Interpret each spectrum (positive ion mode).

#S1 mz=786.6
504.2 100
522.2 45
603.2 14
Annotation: Ion formula probably C44H85NO8P+. tR 25.1 min.

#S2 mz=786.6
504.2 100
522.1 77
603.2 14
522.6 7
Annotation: Ion formula probably C44H85NO8P+. tR 25.2 min.

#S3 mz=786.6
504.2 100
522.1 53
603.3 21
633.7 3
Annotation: Ion formula probably C44H85NO8P+. tR 25.2 min.

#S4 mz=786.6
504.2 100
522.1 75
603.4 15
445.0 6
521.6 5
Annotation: Ion formula probably C44H85NO8P+. A better scan would help confirm this. tR 25.2 min.

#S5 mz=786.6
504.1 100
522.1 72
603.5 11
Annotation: Ion formula probably C44H85NO8P+. tR 25.3 min.

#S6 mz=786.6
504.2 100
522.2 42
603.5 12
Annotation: Ion formula probably C44H85NO8P+. tR 25.3 min.

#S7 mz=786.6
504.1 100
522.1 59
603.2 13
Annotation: Ion formula probably C44H85NO8P+. tR 25.3 min.

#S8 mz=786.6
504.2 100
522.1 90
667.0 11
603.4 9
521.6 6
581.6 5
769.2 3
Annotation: Ion formula probably C44H85NO8P+. tR 25.4 min.

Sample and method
Sample origin: Homo sapiens
Preparation in this study: Lipid extraction from cultured fibroblasts; lipidomics by LC-MS.
Treatment: mock infection
Material: fibroblast cells
Genotype: PEX11 knockdown
Data set: MetaboLights MTBLS652 - GNPS Infection-Induced Peroxisome Biogenesis Is a Metabolic Strategy for Herpesvirus Replication
